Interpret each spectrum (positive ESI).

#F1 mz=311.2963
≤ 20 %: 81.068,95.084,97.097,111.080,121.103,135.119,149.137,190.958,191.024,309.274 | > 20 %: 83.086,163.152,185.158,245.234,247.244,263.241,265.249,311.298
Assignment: Likely formula C20H38O2 ([M+H]+, ion C20H39O2+). Much of the strong signal is not assigned to this ion. Observed at 345 s.

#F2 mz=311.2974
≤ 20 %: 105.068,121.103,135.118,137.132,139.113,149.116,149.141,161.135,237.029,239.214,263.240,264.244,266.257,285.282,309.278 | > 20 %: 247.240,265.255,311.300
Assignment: Losses from the precursor: C2H6O to 265.255. Formula candidates: C20H39O2+ (49% of fragment height). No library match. Observed at 346 s.

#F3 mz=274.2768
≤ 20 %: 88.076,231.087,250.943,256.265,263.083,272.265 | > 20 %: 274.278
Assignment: Losses from the precursor: H2O to 256.265. By mass alone: 88.076 C4H10NO+. No formula scored well. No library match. Observed at 352 s.

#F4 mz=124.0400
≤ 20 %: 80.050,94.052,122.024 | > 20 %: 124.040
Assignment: Ion formula C6H6NO2+; adduct and structure open. This scan alone may not settle the call. Observed at 358 s.

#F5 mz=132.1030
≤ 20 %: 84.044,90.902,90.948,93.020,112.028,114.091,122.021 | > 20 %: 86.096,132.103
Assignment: [M+H]+ of C6H13NO2; a weak lead is Leucine, CC(C)CC(N)C(=O)O or something close to it. (p = 0.58). Observed at 360 s.
Structure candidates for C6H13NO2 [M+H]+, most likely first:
  Leucine, CC(C)CC(N)C(=O)O (0.58)
  Isoleucine, CCC(C)C(N)C(=O)O (0.09)
  none of these (0.33)
Assigned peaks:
  86.096 C5H12N+
  114.091 C6H12NO+
  132.103 C6H14NO2+ (precursor)

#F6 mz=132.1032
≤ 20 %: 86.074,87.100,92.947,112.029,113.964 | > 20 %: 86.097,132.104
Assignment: Losses from the precursor: CH2O2 to 86.097. By mass alone: 86.097 C5H12N+. Often a marker: 86.097 (leucine or isoleucine immonium); isomers are possible. Formula candidates: C6H14NO2+ (60% of fragment height). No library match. Observed at 361 s.

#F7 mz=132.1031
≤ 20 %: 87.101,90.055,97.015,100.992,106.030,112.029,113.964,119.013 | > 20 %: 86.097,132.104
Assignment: Losses from the precursor: CH2O2 to 86.097. By mass alone: 86.097 C5H12N+. Often a marker: 86.097 (leucine or isoleucine immonium); isomers are possible. Formula candidates: C6H14NO2+ (40% of fragment height). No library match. Observed at 368 s.

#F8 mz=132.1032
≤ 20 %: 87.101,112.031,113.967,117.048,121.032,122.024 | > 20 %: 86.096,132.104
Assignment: Formula candidates: C6H14NO2+ (44% of fragment height). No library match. Observed at 372 s.

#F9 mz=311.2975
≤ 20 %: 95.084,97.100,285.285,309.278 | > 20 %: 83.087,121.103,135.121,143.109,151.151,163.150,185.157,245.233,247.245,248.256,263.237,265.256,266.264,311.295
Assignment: Tentative composition C20H39O2+. Much of the strong signal is not assigned to this ion. Observed at 375 s.

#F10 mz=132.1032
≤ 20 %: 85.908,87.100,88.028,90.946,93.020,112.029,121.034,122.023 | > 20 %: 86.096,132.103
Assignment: Likely formula C6H13NO2 ([M+H]+, ion C6H14NO2+). Likely class: Carboxylic acids and derivatives. This scan alone may not settle the call. (p = 0.88). Observed at 375 s.
Structure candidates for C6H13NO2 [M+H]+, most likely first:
  Leucine, CC(C)CC(N)C(=O)O (0.31)
  none of these (0.69)
Assigned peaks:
  86.096 C5H12N+
  132.103 C6H14NO2+ (precursor)

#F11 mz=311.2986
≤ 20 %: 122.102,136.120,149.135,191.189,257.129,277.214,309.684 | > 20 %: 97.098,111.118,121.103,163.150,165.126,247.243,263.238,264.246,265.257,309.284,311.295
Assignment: Losses from the precursor: C2H6O to 265.257. By mass alone: 111.118 C8H15+. No formula scored well. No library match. Observed at 377 s.

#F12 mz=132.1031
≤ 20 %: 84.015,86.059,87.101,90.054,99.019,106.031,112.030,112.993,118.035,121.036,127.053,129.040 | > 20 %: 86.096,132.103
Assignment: Likely formula C6H13NO2 ([M+H]+, ion C6H14NO2+). This scan alone may not settle the call. (p = 0.88). Observed at 377 s.
Structure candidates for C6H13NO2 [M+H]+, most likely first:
  Isoleucine, CCC(C)C(N)C(=O)O (0.23)
  Leucine, CC(C)CC(N)C(=O)O (0.04)
  none of these (0.73)
Assigned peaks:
  86.096 C5H12N+
  90.054 C3H8NO2+
  132.103 C6H14NO2+ (precursor)

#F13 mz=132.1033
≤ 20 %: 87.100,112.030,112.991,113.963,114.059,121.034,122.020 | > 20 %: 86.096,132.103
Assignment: [M+H]+ of C6H13NO2; a weak lead is Leucine, CC(C)CC(N)C(=O)O or something close to it. Likely class: Carboxylic acids and derivatives. (p = 0.61). Observed at 378 s.
Structure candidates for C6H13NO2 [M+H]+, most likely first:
  Leucine, CC(C)CC(N)C(=O)O (0.61)
  Isoleucine, CCC(C)C(N)C(=O)O (0.07)
  none of these (0.32)
Assigned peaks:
  86.096 C5H12N+
  132.103 C6H14NO2+ (precursor)

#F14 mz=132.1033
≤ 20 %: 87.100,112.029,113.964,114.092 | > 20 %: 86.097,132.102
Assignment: [M+H]+ of C6H13NO2; a weak lead is Leucine, CC(C)CC(N)C(=O)O or something close to it. (p = 0.61). Observed at 379 s.
Structure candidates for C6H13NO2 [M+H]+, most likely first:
  Leucine, CC(C)CC(N)C(=O)O (0.61)
  Isoleucine, CCC(C)C(N)C(=O)O (0.07)
  none of these (0.32)
Assigned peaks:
  86.097 C5H12N+
  132.102 C6H14NO2+ (precursor)

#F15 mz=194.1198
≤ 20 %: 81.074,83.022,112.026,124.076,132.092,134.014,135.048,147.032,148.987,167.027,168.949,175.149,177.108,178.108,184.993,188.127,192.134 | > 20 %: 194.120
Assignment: Tentative composition C11H16NO2+. This scan alone may not settle the call. Observed at 385 s.

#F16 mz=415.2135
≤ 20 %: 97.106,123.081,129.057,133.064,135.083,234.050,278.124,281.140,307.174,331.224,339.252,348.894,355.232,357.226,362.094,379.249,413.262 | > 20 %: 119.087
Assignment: Ion formula C24H31O6+; adduct and structure open. This scan alone may not settle the call. (p = 0.91). Observed at 391 s.
Assigned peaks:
  119.087 C9H11+
  123.081 C8H11O+
  133.064 C9H9O+
  281.140 C15H21O5+
  331.224 C21H31O3+

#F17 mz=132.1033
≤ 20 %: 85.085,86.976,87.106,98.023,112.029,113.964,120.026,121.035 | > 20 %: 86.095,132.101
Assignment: [M+H]+ of C6H13NO2; a weak lead is Leucine, CC(C)CC(N)C(=O)O or something close to it. This scan alone may not settle the call. (p = 0.56). Observed at 396 s.
Structure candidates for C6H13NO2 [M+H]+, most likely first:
  Leucine, CC(C)CC(N)C(=O)O (0.56)
  Isoleucine, CCC(C)C(N)C(=O)O (0.05)
  none of these (0.39)
Assigned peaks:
  86.095 C5H12N+
  132.101 C6H14NO2+ (precursor)

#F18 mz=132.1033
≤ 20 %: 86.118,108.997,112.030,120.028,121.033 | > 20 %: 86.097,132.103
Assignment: Likely formula C6H13NO2 ([M+H]+, ion C6H14NO2+). This scan alone may not settle the call. (p = 0.88). Observed at 397 s.
Structure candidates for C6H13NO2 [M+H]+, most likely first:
  Leucine, CC(C)CC(N)C(=O)O (0.37)
  Isoleucine, CCC(C)C(N)C(=O)O (0.07)
  none of these (0.56)
Assigned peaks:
  86.097 C5H12N+
  132.103 C6H14NO2+ (precursor)

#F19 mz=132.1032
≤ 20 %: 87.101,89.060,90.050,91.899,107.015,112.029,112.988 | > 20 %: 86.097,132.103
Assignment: Likely formula C6H13NO2 ([M+H]+, ion C6H14NO2+). This scan alone may not settle the call. (p = 0.90). Observed at 402 s.
Structure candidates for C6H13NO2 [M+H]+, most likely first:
  Leucine, CC(C)CC(N)C(=O)O (0.41)
  Isoleucine, CCC(C)C(N)C(=O)O (0.08)
  none of these (0.51)
Assigned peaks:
  86.097 C5H12N+
  132.103 C6H14NO2+ (precursor)

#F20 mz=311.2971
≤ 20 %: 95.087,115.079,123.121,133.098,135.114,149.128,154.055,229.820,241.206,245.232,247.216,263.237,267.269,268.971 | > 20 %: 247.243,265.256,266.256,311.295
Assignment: Tentative composition C20H39O2+. Much of the strong signal is not assigned to this ion. Observed at 408 s.

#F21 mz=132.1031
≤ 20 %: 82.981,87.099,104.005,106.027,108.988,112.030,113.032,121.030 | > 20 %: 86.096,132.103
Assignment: [M+H]+ of C6H13NO2; a weak lead is Leucine, CC(C)CC(N)C(=O)O or something close to it. This scan alone may not settle the call. (p = 0.57). Observed at 410 s.
Structure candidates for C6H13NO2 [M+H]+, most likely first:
  Leucine, CC(C)CC(N)C(=O)O (0.57)
  Isoleucine, CCC(C)C(N)C(=O)O (0.05)
  none of these (0.38)
Assigned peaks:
  86.096 C5H12N+
  132.103 C6H14NO2+ (precursor)

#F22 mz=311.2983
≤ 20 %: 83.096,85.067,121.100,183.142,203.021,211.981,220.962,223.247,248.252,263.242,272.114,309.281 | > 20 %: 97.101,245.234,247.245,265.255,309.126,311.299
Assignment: Losses from the precursor: C2H6O to 265.255. By mass alone: 97.101 C7H13+. No formula scored well. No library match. Observed at 413 s.

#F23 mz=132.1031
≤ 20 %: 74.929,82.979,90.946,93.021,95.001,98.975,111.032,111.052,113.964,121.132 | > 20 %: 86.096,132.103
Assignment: [M+H]+ of C6H13NO2; a weak lead is Leucine, CC(C)CC(N)C(=O)O or something close to it. Likely class: Carboxylic acids and derivatives. (p = 0.60). Observed at 413 s.
Structure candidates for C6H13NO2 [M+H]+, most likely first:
  Leucine, CC(C)CC(N)C(=O)O (0.60)
  Isoleucine, CCC(C)C(N)C(=O)O (0.07)
  none of these (0.33)
Assigned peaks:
  86.096 C5H12N+
  132.103 C6H14NO2+ (precursor)

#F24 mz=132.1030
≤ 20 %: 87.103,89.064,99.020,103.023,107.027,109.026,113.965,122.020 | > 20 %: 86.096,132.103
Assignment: [M+H]+ of C6H13NO2; a weak lead is Leucine, CC(C)CC(N)C(=O)O or something close to it. (p = 0.61). Observed at 413 s.
Structure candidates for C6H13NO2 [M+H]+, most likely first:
  Leucine, CC(C)CC(N)C(=O)O (0.61)
  Isoleucine, CCC(C)C(N)C(=O)O (0.07)
  none of these (0.32)
Assigned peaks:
  86.096 C5H12N+
  132.103 C6H14NO2+ (precursor)

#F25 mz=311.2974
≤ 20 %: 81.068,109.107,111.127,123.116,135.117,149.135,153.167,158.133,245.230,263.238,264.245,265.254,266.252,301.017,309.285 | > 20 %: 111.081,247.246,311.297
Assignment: Tentative composition C20H39O2+. This scan alone may not settle the call. Observed at 416 s.

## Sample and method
Acquired on: maXis
Run type: blank
Method: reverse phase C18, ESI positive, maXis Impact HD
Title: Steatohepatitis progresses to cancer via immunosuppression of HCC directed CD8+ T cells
